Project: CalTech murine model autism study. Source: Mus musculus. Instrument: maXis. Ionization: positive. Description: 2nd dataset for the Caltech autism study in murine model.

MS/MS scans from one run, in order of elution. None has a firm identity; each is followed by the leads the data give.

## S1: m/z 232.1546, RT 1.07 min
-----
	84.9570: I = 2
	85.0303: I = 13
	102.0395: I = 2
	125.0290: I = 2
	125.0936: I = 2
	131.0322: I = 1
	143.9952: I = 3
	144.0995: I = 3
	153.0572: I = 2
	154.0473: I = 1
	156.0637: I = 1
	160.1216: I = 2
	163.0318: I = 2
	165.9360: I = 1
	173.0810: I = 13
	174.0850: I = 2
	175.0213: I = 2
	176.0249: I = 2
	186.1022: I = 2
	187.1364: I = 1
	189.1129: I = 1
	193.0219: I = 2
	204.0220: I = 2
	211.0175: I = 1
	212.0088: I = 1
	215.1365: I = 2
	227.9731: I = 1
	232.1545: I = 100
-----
Neutral losses: C3H9N to 173.0810. Main product ions: 189.1129 C9H17O4+, 173.0810 C8H13O4+. Composition C11H22NO4+; not identified further.

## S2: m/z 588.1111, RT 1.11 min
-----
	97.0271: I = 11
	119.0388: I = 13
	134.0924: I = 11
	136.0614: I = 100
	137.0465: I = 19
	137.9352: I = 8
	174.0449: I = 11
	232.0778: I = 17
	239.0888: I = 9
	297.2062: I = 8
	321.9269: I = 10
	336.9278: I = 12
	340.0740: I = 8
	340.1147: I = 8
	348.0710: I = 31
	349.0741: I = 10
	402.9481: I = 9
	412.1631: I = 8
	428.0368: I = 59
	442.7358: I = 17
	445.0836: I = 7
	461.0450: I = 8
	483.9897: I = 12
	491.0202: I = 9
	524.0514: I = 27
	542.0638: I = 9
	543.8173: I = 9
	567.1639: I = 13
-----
Likely formula C17H27N5O14P2 ([M+H]+, ion C17H28N5O14P2+). Class: Purine nucleotides. (p = 0.81).
Structure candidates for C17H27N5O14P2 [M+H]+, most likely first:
Nc1ncnc2c1ncn2C1OC(COP(=O)(O)CP(=O)(O)OC2OC(CO)C(O)C(O)C2O)C(O)C1O, p=32%
Nc1ncnc2c1ncn2C1OC(COP(=O)(O)OP(=O)(O)OC2CC(CO)C(O)C(O)C2O)C(O)C1O, p=24%
CCOC1OC(COP(=O)(O)OP(=O)(O)OCC2OC(n3cnc4c(N)ncnc43)C(O)C2O)C(O)C1O, p=21%
not listed, p=23%

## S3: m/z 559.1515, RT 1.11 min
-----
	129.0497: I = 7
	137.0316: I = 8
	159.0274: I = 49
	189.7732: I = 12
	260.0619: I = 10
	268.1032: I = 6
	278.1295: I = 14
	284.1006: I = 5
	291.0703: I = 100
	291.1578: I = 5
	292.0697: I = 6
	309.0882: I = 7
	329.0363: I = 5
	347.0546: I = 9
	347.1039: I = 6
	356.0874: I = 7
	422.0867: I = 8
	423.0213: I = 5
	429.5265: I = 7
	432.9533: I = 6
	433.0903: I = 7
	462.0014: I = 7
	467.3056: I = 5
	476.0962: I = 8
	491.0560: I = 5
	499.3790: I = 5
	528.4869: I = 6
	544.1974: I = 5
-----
Composition C20H24N8NaO10+; not identified further. A better scan would help confirm this. (p = 0.92)

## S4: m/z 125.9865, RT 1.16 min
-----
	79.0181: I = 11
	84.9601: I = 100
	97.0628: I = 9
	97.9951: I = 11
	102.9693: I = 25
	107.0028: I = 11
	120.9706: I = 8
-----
Reads as calcium adduct ion (CaC3H4NO2+). A better scan would help confirm this. (p = 0.88)

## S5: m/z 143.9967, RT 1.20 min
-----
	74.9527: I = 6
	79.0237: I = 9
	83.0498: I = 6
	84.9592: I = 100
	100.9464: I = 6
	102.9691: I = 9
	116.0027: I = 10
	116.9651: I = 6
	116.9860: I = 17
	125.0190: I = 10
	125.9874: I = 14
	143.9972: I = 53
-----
Reads as calcium adduct ion (CaC3H6NO3+). (p = 0.81)

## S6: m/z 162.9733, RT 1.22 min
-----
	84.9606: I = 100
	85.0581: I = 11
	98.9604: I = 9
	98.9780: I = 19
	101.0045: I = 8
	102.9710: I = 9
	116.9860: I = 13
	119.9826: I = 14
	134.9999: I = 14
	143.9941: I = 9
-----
Likely inorganic or metal-containing ion. (p = 0.65)

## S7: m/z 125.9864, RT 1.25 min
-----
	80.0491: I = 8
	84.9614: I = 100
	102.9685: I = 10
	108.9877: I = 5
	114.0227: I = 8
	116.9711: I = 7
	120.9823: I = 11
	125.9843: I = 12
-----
Reads as calcium adduct ion (CaC3H4NO2+). (p = 0.65)

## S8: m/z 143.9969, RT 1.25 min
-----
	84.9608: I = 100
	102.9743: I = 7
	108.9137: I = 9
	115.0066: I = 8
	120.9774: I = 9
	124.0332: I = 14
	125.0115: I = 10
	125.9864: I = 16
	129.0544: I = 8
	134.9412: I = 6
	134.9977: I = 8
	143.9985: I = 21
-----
Reads as calcium adduct ion (CaC3H6NO3+). (p = 0.81)

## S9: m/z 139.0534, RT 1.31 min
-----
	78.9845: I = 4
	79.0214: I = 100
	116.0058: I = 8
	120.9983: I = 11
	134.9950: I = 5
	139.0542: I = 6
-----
Ion formula probably C3H11N2O2S+. A better scan would help confirm this. (p = 0.83)

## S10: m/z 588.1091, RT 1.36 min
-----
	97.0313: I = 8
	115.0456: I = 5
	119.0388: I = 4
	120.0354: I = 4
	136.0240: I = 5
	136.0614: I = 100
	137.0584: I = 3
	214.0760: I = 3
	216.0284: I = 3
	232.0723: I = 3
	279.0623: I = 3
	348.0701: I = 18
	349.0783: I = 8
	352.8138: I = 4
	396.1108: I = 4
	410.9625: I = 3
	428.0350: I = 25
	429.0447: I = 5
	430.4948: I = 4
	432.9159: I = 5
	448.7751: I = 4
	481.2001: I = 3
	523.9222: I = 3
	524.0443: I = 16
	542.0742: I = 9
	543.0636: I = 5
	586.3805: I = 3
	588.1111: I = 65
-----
Likely formula C17H27N5O14P2 ([M+H]+, ion C17H28N5O14P2+). Class: Purine nucleotides. (p = 0.77).
Structure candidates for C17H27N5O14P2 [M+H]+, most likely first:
Nc1ncnc2c1ncn2C1OC(COP(=O)(O)CP(=O)(O)OC2OC(CO)C(O)C(O)C2O)C(O)C1O, p=32%
Nc1ncnc2c1ncn2C1OC(COP(=O)(O)OP(=O)(O)OC2CC(CO)C(O)C(O)C2O)C(O)C1O, p=24%
CCOC1OC(COP(=O)(O)OP(=O)(O)OCC2OC(n3cnc4c(N)ncnc43)C(O)C2O)C(O)C1O, p=19%
not listed, p=25%

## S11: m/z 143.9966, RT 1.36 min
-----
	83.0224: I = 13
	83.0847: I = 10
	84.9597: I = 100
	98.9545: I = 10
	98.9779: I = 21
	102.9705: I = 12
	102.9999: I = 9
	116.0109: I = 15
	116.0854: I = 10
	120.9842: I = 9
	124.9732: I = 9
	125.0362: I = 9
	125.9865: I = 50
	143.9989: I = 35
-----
Likely inorganic or metal-containing ion. (p = 0.80)

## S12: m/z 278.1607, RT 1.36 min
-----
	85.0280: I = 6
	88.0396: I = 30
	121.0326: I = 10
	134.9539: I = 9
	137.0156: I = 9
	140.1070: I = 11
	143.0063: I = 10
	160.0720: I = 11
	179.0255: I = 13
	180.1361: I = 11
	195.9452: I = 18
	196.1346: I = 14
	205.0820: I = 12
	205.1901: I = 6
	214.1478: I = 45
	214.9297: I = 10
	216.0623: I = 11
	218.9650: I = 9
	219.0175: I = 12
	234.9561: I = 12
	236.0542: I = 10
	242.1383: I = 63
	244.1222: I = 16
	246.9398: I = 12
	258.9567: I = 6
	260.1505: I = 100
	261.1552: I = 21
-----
Neutral losses: H2O to 260.1505. By mass alone: 140.1070 C8H14NO+, 88.0396 C3H6NO2+, 85.0280 C4H5O2+.

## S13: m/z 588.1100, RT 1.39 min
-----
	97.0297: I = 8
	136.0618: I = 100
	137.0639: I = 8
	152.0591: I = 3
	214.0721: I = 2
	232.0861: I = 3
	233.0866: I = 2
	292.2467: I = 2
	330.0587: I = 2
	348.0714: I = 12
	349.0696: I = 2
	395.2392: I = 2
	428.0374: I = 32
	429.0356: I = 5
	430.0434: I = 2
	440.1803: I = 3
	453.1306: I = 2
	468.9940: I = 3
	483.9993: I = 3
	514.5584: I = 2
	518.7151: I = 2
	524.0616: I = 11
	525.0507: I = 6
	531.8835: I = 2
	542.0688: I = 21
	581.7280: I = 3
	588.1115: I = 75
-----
Neutral losses: C2H6O to 542.0688. Tentatively CCOC1OC(COP(=O)(O)OP(=O)(O)OCC2OC(n3cnc4c(N)ncnc43)C(O)C2O)C(O)C1O or a related isomer (C17H27N5O14P2, [M+H]+). Class: Purine nucleotides. (p = 0.66).
Structure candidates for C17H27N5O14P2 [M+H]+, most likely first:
CCOC1OC(COP(=O)(O)OP(=O)(O)OCC2OC(n3cnc4c(N)ncnc43)C(O)C2O)C(O)C1O, p=66%
not listed, p=34%

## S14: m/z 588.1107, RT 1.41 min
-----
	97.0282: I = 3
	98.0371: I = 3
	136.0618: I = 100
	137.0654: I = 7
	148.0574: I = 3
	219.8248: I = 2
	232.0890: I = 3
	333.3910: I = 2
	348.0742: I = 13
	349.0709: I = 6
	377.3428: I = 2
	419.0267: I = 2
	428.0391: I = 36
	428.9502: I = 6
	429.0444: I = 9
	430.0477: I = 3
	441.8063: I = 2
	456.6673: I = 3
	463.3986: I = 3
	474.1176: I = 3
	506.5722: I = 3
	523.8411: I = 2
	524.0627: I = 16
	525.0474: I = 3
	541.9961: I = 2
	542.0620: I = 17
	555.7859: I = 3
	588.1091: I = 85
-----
Fragments: 348.0742 C15H15N3O5P+, 136.0618 C5H6N5+. Likely CCOC1OC(COP(=O)(O)OP(=O)(O)OCC2OC(n3cnc4c(N)ncnc43)C(O)C2O)C(O)C1O or a close isomer (C17H27N5O14P2, [M+H]+). Class: Purine nucleotides. (p = 0.72).
Structure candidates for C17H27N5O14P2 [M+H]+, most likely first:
CCOC1OC(COP(=O)(O)OP(=O)(O)OCC2OC(n3cnc4c(N)ncnc43)C(O)C2O)C(O)C1O, p=72%
not listed, p=28%

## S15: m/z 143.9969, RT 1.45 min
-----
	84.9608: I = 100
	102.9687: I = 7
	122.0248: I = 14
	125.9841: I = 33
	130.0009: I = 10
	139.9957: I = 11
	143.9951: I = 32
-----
Likely inorganic or metal-containing ion. (p = 0.80)
